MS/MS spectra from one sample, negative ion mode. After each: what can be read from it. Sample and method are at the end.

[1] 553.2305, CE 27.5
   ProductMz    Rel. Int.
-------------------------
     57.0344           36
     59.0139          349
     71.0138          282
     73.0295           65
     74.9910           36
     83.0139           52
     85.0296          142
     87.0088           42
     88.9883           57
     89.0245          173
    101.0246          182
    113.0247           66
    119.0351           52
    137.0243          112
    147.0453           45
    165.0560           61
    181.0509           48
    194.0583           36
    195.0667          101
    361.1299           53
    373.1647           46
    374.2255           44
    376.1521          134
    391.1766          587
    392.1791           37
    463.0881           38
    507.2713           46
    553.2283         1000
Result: Small ions: 137.0243 C7H5O3-, 119.0351 C4H7O4-, 113.0247 C5H5O3-, 101.0246 C4H5O3-, 89.0245 C3H5O3-, 87.0088 C3H3O3-, 85.0296 C4H5O2-, 83.0139 C4H3O2-, 73.0295 C3H5O2-, 71.0138 C3H3O2-, 59.0139 C2H3O2-, 57.0344 C3H5O-. Formula candidates: C27H37O12- (score 0.41, explains 88%); C28H33N4O8- (score 0.16, explains 97%). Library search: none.

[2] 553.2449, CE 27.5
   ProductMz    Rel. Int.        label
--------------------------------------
     59.0140           65    C2H3O2-
     61.9883           51
    105.0347           35
    109.0295           68    C6H5O2-
    124.0168           52
    137.0246          178    C7H5O3-
    138.0324          108   C7H6O3-•
    139.0403          120    C7H7O3-
    146.0373           44
    149.0244          119    C8H5O3-
    149.0608           58    C9H9O2-
    151.0397          101    C8H7O3-
    153.0559           66    C8H9O3-
    161.0246          349    C9H5O3-
    164.0483          171   C9H8O3-•
    176.0481          219  C10H8O3-•
    179.0352          508    C9H7O4-
    179.0713          247  C10H11O3-
    191.0713          113  C11H11O3-
    194.0586          488 C10H10O4-•
    209.0821         1000  C11H13O4-
    210.0852           36
    315.1606           47  C19H23O4-
    329.1404           61  C19H21O5-
    330.1466           74
    343.1552          520  C20H23O5-
    344.1616           70
    345.1718           58  C20H25O5-
Result: Tentative composition C31H37O9-.

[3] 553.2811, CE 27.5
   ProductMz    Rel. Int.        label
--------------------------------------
     59.0138         1000    C2H3O2-
    493.2611           39
Result: Tentative composition C32H41O8-.

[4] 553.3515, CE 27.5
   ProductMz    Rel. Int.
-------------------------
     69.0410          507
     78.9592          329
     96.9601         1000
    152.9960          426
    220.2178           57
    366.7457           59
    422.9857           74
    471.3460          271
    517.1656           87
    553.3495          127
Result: Tentative composition C27H54O9P-. Some main peaks are unassigned, so the spectrum may be mixed.

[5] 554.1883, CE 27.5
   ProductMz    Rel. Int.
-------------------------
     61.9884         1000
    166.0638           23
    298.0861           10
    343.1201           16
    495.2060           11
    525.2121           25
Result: Formula candidates: C25H32NO13- (score 0.90, explains 84%). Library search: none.

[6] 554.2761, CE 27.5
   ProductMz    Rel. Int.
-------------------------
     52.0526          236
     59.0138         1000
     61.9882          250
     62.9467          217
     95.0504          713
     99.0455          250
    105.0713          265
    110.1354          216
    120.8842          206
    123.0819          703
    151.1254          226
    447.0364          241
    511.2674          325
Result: Formula candidates: C31H40NO8- (score 0.73, explains 55%). Under C31H40NO8-: fragment formulas: 123.0819 C8H11O-, 105.0713 C8H9-, 99.0455 C5H7O2-, 95.0504 C6H7O-, 59.0138 C2H3O2-. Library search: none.

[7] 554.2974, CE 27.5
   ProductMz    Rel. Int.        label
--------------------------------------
     59.0138         1000    C2H3O2-
     61.9884          435
     71.0139          830    C3H3O2-
     73.0295          432    C3H5O2-
     93.0349          294     C6H5O-
    101.0248          745    C4H5O3-
    111.0459          292    C6H7O2-
    122.0615          518    C7H8NO-
    125.0246          459    C6H5O3-
    137.0242          520    C7H5O3-
    149.0247          617    C8H5O3-
    150.0326          576   C8H6O3-•
    151.0400          464    C8H7O3-
    152.0718          830  C8H10NO2-
    160.0410          298   C9H6NO2-
    161.0451          582    C6H9O5-
    164.0486          481   C9H8O3-•
    165.0196          545    C8H5O4-
    165.0559          716    C9H9O3-
    192.0668          748 C10H10NO3-
    195.0659          363  C10H11O4-
    222.1140          262 C12H16NO3-
    229.2607          380
    255.9992          281
    325.9003          307
    357.1443          637 C16H23NO8-•
    511.2909          605 C27H43O9- (loss of HNCO)
    554.3013          306 C28H44NO10- (precursor)
Result: Tentative composition C28H44NO10-.

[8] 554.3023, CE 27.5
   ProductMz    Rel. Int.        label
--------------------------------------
     61.9881           10
     68.9928           45
     68.9970           12
     78.9591          194
    152.9958           27
    168.0431           33
    224.0693           77
    242.0795           21
    279.2330         1000  C18H31O2-
    280.2360           61
    504.3100          607
    505.3122           44
Result: Likely the lipid LPC 18:2 (C26H50NO7P, [M+Cl]-).

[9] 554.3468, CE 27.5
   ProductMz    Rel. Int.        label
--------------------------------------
     59.0138          199    C2H3O2-
     69.0809           44
     78.9591          173       O3P-
    152.9959           26
    168.0433           27
    224.0693           78 C7H15NO5P-
    242.0801           17
    255.2331         1000  C16H31O2-
    256.2367           63
    480.3100          662 C23H47NO7P- (loss of C3H6O2)
    481.3135           80
    511.2676           30
Result: Likely the lipid LPC 16:0 (C24H50NO7P, [M+CH3COO]-).

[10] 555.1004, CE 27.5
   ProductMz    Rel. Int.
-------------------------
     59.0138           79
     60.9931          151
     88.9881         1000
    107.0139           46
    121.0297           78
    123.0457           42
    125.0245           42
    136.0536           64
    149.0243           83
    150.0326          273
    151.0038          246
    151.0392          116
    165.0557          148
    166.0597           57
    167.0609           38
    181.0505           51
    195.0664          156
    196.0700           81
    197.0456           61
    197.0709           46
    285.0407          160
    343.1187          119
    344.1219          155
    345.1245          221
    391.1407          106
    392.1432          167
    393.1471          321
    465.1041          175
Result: Small ions: 149.0243 C8H5O3-, 59.0138 C2H3O2-. Formula: undetermined. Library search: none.

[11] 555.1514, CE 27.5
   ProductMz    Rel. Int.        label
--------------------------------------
     61.9883          138
     97.0295           62    C5H5O2-
    109.0297          208    C6H5O2-
    121.0296           98    C7H5O2-
    123.0453          163    C7H7O2-
    125.0246          206    C6H5O3-
    137.0245          320    C7H5O3-
    149.0243           79    C8H5O3-
    151.0403           93    C8H7O3-
    161.0242           89    C9H5O3-
    162.0319           56
    163.0403           64    C9H7O3-
    165.0193           67    C8H5O4-
    166.0636          183  C9H10O3-•
    174.0325           51
    179.0351           70    C9H7O4-
    181.0876           72  C10H13O3-
    203.0718          117  C12H11O3-
    205.0505           95   C11H9O4-
    245.0815          148  C14H13O4-
    289.0720         1000  C15H13O6-
    290.0749           59
    298.0845           67
    313.1073          124
    343.1191          129  C19H19O6-
    495.2037           78
    525.2135          212
    555.1462           54 C28H27O12- (precursor)
Result: Tentative composition C28H27O12-.

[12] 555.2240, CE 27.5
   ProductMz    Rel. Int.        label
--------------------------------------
     59.0138          107    C2H3O2-
     71.0139           49    C3H3O2-
     93.0346           43     C6H5O-
    101.0244           49    C4H5O3-
    121.0296           85    C7H5O2-
    122.0375          147   C7H6O2-•
    149.0246          220    C8H5O3-
    150.0324          898   C8H6O3-•
    151.0358           28
    164.0478           41
    165.0558         1000    C9H9O3-
    166.0607           49
    180.0432           50
    195.0664          628  C10H11O4-
    196.0694           23
    269.0821           40  C16H13O4-
    291.1801           47
    297.1141           31
    299.0929           34
    311.0926           42  C18H15O5-
    314.1167           67
    325.1078           23
    326.1156           28
    329.1392          162  C19H21O5-
    341.1389          101
    423.2245           61
    477.1904           53
    507.2037          130 C29H31O8- (loss of CH4O2)
Result: [M-H]- of C30H36O10; a weak lead is COc1cc(CC2COC(c3ccc(OC(CO)C(O)c4ccc(O)c(OC)c4)c(OC)c3)C2CO)ccc1O or something close to it.
Structure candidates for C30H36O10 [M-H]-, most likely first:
- COc1cc(CC2COC(c3ccc(OC(CO)C(O)c4ccc(O)c(OC)c4)c(OC)c3)C2CO)ccc1O (0.19)
- COc1cc(C(O)C(CO)Oc2ccc(CC3COC(c4ccc(O)c(OC)c4)C3CO)cc2OC)ccc1O (0.03)
- something else (0.78)

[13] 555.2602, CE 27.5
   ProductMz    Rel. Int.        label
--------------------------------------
     61.9881           37
     70.0680           52
     78.9591           28
     93.0344           29
    108.0218           70
    109.0297           53    C6H5O2-
    123.0453           76    C7H7O2-
    124.0168          543   C6H4O3-•
    125.0245           84    C6H5O3-
    135.0454           23
    137.0247          138    C7H5O3-
    139.0403         1000    C7H7O3-
    148.0533          445   C9H8O2-•
    149.0242           34
    149.0605           28
    151.0396           23
    152.0479           42
    163.0767          288  C10H11O2-
    164.0480           82
    165.0550           35
    179.0718           40  C10H11O3-
    253.0928           21
    359.1479           40
    360.1569           69
    373.1660          243  C21H25O6-
    374.1718           77
    375.1810          104  C21H27O6-
    537.2508           34
Result: Tentative composition C31H39O9-.

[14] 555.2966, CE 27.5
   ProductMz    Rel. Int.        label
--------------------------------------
     59.0138         1000    C2H3O2-
     61.9883           11
     69.0303           26
    495.2760           81 C30H39O6- (loss of C2H4O2)
    496.2809           13
Result: Ion C32H43O8-, likely [M-H]- of C32H44O8; structure open.

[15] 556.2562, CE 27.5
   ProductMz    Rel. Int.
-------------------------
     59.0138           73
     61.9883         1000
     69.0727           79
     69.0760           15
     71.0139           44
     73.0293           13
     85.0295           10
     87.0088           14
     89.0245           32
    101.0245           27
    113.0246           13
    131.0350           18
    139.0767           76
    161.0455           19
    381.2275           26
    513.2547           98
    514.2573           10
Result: Small ions: 139.0767 C8H11O2-, 59.0138 C2H3O2-. Formula candidates: C30H38NO9- (score 0.48, explains 77%). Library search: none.

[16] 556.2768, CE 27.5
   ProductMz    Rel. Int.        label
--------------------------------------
     59.0138          914    C2H3O2-
     61.9883          268
     69.0137          396
     71.0139          732    C3H3O2-
     72.9931           74     C2HO3-
     73.0295           86    C3H5O2-
     85.0295          237    C4H5O2-
     87.0087           91    C3H3O3-
     89.0245         1000    C3H5O3-
     97.0296           97    C5H5O2-
    101.0245          496    C4H5O3-
    109.0661          104     C7H9O-
    113.0246          369    C5H5O3-
    119.0351          588    C4H7O4-
    131.0350          535    C5H7O4-
    143.0349          115    C6H7O4-
    149.0456          170    C5H9O5-
    161.0457          199    C6H9O5-
    161.0975           61   C11H13O-
    179.0561          331   C6H11O6-
    191.0560           82   C7H11O6-
    197.1183          198  C11H17O3-
    209.1185          197  C12H17O3-
    233.1546           76  C15H21O2-
    335.2220           59
    381.2288          552  C21H33O6-
    513.2753          174
    525.2704          182
Result: Tentative composition C27H42NO11-.

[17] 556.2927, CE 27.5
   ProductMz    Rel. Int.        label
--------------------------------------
     59.0139          634    C2H3O2-
     60.0170           32
     61.9883         1000
     69.0346           41     C4H5O-
     69.0495           76
     69.0536          251
     71.0138           74    C3H3O2-
     87.0086           38
     89.0244           99    C3H5O3-
     97.0295          159    C5H5O2-
    101.0246           59    C4H5O3-
    113.0246           34
    131.0349           55    C5H7O4-
    139.0765           59   C8H11O2-
    179.1077           37
    191.0562           38
    194.9748           29
    197.1187           84  C11H17O3-
    209.1189          103  C12H17O3-
    254.1284           31
    302.0651           33
    382.9616           33
    453.2668           63  C28H37O5-
    495.2751           78 C30H39O6- (loss of CH3NO2)
    511.2730           53
    513.2842          291
    525.2706          131
    556.2947           67 C31H42NO8- (precursor)
Result: Tentative composition C31H42NO8-.

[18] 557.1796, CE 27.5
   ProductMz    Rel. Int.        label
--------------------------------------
     57.0343           39
     59.0138          130    C2H3O2-
     61.9883          189
     71.0138           77    C3H3O2-
     73.0294           37
     89.0246          134    C3H5O3-
     98.0255           29
     99.1123           36
    101.0245           53    C4H5O3-
    107.0507           34
    113.0248           63    C5H5O3-
    116.9285           55
    119.0349           36
    121.0296         1000    C7H5O2-
    122.0330           45
    179.0560           46   C6H11O6-
    191.0561          122   C7H11O6-
    263.1291           53  C15H19O4-
    283.1010           38
    305.8519           33
    311.0918           71 C12H20ClO7-
    326.1153           50
    341.1397          113  C20H21O5-
    483.2019           66
    497.5528           40
    502.2661           36
Result: Tentative composition C26H34ClO11-.

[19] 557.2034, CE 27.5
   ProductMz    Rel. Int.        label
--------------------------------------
     59.0138          135    C2H3O2-
     69.0345          112     C4H5O-
     87.0089          147    C3H3O3-
     97.0296          428    C5H5O2-
    106.0424          359    C7H6O-•
    109.0663          264     C7H9O-
    121.0660          144     C8H9O-
    123.0454          262    C7H7O2-
    125.0245          106    C6H5O3-
    137.0611          329    C8H9O2-
    163.0760          220  C10H11O2-
    175.1129         1000   C12H15O-
    179.0719          247  C10H11O3-
    191.1085           94  C12H15O2-
    207.0663          171  C11H11O4-
    215.1076          165  C14H15O2-
    219.1030          587  C13H15O3-
    335.2012          119  C23H27O2-
    369.1718           96  C22H25O5-
    379.1925          154  C24H27O4-
    397.1638          174
    415.1750          190
    433.2040          107  C27H29O5-
    451.2177          173
    469.1876          157 C26H29O8- (loss of C3H4O3)
    495.2028          480 C28H31O8- (loss of CH2O3)
    513.2133          221 C28H33O9- (loss of CO2)
    557.2007          341 C29H33O11- (precursor)
Result: Tentative composition C29H33O11-.

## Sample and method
Species named by the depositors: Schisandra chinensis
MS platform: Q Exactive
Data set: Reference metabolome of Schisandra chinensis, several tissues, redundant spectra removed
